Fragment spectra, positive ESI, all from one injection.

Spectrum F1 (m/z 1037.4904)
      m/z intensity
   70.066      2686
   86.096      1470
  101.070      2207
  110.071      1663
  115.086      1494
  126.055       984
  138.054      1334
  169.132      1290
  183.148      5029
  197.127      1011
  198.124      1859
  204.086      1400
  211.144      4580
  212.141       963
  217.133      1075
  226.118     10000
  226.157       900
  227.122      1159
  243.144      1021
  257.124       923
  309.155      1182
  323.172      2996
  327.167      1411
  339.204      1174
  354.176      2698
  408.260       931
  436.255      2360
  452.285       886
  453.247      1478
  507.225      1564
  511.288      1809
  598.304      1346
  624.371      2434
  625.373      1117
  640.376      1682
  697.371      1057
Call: Small ions: 126.055 C6H8NO2+, 115.086 C5H11N2O+, 110.071 C5H8N3+, 101.070 C4H9N2O+, 86.096 C5H12N+. tR 4.9 min.

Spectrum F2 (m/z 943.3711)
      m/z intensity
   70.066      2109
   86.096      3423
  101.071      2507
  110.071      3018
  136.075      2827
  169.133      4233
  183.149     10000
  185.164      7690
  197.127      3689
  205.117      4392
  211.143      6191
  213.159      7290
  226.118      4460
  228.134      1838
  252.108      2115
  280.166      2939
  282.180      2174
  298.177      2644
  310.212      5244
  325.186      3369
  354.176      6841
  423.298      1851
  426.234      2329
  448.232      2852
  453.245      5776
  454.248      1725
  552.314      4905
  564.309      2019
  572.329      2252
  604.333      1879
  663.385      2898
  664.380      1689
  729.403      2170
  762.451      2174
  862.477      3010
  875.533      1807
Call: Small ions: 169.133 C9H17N2O+, 101.071 C4H9N2O+, 86.096 C5H12N+. tR 4.6 min.

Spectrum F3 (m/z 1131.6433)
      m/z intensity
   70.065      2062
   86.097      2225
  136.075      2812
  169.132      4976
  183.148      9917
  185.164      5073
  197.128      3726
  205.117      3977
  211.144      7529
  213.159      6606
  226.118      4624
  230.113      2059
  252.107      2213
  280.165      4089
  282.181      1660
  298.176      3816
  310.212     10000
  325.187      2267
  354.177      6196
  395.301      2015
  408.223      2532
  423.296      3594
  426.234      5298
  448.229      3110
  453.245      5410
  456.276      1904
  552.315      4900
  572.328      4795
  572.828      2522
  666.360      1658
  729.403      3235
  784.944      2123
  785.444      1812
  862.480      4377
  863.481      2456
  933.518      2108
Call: Small ions: 86.097 C5H12N+, 70.065 C4H8N+. tR 4.6 min.

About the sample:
Organism: Homo sapiens
MS platform: maXis
Material: milk feed
Clinical group: preterm infant
Method: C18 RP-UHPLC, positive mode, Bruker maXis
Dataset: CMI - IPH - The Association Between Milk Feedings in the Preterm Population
